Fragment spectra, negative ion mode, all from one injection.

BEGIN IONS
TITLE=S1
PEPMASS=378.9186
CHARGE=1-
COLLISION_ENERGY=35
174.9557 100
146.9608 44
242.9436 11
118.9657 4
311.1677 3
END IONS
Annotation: Likely inorganic or metal-containing ion. Observed at 12.3 min.

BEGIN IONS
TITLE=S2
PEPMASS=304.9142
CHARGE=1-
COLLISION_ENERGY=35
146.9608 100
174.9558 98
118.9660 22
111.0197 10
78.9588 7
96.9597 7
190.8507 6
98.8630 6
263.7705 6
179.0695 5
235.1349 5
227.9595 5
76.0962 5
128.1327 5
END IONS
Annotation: Likely inorganic or metal-containing ion. Observed at 12.3 min.

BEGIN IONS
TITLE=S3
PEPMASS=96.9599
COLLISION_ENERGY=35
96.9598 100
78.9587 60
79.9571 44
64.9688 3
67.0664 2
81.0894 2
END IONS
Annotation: Ion formula HO4S-; adduct and structure open. May be an in-source fragment. Observed at 12.3 min.

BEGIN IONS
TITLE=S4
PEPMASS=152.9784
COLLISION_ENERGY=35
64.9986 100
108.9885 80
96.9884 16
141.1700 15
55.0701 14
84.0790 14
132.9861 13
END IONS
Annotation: Likely inorganic or metal-containing ion. This scan alone may not settle the call. Observed at 12.3 min.

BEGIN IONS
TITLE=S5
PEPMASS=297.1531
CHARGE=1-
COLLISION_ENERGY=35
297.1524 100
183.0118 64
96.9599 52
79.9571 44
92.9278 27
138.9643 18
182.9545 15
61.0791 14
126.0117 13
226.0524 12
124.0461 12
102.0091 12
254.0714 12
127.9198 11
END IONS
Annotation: Ion formula C16H25O3S-; adduct and structure open. This scan alone may not settle the call. Observed at 12.3 min.

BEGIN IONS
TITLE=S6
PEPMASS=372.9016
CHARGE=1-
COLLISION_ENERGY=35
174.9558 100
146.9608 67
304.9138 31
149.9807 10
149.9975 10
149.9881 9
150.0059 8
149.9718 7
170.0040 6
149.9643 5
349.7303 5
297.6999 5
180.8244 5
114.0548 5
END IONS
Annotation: Likely inorganic or metal-containing ion. Observed at 12.3 min.

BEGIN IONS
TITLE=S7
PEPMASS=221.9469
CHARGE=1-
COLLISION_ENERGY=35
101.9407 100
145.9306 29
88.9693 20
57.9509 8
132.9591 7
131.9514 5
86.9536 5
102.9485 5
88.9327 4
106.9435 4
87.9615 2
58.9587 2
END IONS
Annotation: Likely inorganic or metal-containing ion. Observed at 12.3 min.

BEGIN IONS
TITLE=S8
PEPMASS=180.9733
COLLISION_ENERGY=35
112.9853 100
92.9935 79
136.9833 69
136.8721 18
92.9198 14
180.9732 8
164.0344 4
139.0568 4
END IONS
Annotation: Likely inorganic or metal-containing ion. The spectrum may be mixed. Observed at 12.3 min.

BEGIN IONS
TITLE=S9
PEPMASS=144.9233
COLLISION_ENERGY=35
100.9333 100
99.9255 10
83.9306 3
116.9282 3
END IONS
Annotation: Likely inorganic or metal-containing ion. Observed at 12.3 min.

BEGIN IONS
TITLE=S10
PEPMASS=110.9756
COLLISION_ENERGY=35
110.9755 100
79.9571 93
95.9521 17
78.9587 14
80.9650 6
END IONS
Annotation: Reads as magnesium adduct ion (MgC3H3OS-). The spectrum may be mixed. Observed at 12.3 min.

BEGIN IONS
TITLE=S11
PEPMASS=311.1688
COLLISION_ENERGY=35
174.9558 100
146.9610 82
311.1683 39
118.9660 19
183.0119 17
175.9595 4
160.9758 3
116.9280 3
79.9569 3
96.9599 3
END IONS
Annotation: Best ion formula, uncertain: C17H27O3S-. The call may need more than this one scan. Much of the strong signal is not assigned to this ion. The spectrum may be mixed. Observed at 12.3 min.

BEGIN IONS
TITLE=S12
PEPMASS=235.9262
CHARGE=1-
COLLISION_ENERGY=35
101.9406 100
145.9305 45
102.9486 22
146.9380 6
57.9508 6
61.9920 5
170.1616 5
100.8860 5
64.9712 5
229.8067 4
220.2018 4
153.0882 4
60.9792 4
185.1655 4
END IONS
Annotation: Likely inorganic or metal-containing ion. Observed at 12.3 min.

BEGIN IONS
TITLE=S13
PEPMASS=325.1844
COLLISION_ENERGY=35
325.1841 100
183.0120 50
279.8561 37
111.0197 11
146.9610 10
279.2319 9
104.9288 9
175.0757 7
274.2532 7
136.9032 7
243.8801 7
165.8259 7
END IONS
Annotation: Ion formula C18H29O3S-; adduct and structure open. This scan alone may not settle the call. Observed at 12.3 min.

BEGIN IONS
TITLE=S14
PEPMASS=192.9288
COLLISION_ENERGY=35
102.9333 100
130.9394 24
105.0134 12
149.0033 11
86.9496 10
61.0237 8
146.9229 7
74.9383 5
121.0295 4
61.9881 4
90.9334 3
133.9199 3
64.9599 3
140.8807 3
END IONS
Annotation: Likely inorganic or metal-containing ion. The spectrum may be mixed. Observed at 12.3 min.

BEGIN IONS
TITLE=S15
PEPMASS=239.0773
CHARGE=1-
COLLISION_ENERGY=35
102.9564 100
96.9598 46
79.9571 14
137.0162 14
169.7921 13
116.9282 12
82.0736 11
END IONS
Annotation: Ion formula C8H15O8-; adduct and structure open. This scan alone may not settle the call. Much of the strong signal is not assigned to this ion. Observed at 12.3 min.

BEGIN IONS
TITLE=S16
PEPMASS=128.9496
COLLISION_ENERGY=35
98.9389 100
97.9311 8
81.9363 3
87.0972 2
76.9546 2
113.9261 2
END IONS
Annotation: Likely inorganic or metal-containing ion. The spectrum may be mixed. Observed at 12.3 min.

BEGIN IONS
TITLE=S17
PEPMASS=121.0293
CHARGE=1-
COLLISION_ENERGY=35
121.0292 100 C7H5O2- (precursor)
92.0264 37 C6H4O-•
85.0017 7
67.9045 6
67.9541 6
END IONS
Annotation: Best ion formula, uncertain: C7H5O2-. Observed at 12.3 min.
Structure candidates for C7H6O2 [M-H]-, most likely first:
4-hydroxybenzaldehyde, O=Cc1ccc(O)cc1 27%
not listed 73%

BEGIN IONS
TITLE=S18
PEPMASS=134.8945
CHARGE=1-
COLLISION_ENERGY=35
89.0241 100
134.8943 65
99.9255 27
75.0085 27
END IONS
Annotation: Likely inorganic or metal-containing ion. This scan alone may not settle the call. The spectrum may be mixed. Observed at 12.3 min.

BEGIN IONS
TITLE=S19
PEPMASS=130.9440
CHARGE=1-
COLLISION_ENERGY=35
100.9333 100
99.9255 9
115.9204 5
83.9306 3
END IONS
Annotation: Likely inorganic or metal-containing ion. Observed at 12.3 min.

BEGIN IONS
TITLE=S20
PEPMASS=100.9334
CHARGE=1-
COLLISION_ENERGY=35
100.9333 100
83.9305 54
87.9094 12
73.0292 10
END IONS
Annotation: Likely inorganic or metal-containing ion. This scan alone may not settle the call. Observed at 12.3 min.

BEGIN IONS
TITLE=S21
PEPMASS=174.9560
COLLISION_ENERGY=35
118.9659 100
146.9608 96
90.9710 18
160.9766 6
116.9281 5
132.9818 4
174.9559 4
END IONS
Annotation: Reads as calcium adduct ion (CaC3H3O6-). Observed at 12.3 min.

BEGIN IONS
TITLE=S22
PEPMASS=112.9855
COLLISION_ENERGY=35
68.9954 100 CF3- (CO2 lost)
84.9905 9 CF3O- (CO lost)
112.9855 3 C2F3O2- (precursor)
69.0342 3
81.9530 2
67.9950 2
52.9053 2
END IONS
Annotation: Likely Trifluoroacetic acid, O=C(O)C(F)(F)F (C2HF3O2, [M-H]-). Observed at 12.3 min.
Structure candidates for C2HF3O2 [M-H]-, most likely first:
Trifluoroacetic acid, O=C(O)C(F)(F)F 81%
not listed 19%

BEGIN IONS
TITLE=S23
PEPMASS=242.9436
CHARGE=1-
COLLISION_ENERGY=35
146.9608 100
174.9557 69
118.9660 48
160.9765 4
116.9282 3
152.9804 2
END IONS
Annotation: Likely inorganic or metal-containing ion. Observed at 12.3 min.

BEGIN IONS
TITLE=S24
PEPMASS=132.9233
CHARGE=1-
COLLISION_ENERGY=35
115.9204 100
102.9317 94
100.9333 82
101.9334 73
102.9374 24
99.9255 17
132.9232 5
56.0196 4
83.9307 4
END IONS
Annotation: Likely inorganic or metal-containing ion. Observed at 12.3 min.

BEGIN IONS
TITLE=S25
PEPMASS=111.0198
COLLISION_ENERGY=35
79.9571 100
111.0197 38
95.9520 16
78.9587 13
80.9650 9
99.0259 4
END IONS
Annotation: Likely inorganic or metal-containing ion. Observed at 12.3 min.

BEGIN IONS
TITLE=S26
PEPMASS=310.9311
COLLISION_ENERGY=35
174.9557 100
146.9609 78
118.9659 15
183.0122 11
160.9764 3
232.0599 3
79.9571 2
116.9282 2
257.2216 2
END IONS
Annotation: Likely inorganic or metal-containing ion. Observed at 12.3 min.

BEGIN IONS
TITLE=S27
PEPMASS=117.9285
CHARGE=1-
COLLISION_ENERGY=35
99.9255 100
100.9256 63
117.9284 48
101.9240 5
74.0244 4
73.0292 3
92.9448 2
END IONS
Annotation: Likely inorganic or metal-containing ion. Observed at 12.3 min.

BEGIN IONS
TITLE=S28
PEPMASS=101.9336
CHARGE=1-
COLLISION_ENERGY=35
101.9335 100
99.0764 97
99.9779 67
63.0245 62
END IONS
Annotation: Likely inorganic or metal-containing ion. This scan alone may not settle the call. Observed at 12.3 min.

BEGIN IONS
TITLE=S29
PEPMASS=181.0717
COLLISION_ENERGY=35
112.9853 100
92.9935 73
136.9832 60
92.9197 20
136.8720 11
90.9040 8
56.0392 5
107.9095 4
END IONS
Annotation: Best ion formula, uncertain: C6H13O6-. Much of the strong signal is not assigned to this ion. The spectrum may be mixed. Observed at 12.3 min.

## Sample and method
Species: Homo sapiens
Mass spectrometer: Thermo Fusion Tribrid Orbitrap
Preparation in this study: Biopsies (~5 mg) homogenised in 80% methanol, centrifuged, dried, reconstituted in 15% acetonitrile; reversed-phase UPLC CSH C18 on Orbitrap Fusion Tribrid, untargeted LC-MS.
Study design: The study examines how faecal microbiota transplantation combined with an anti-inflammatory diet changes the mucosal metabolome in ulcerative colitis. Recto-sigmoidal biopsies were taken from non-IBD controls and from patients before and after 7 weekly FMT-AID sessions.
Treatment: before FMT-AID
Material: colon biopsy
Clinical group: ulcerative colitis
Sample: factor: Pre-FMT
Project: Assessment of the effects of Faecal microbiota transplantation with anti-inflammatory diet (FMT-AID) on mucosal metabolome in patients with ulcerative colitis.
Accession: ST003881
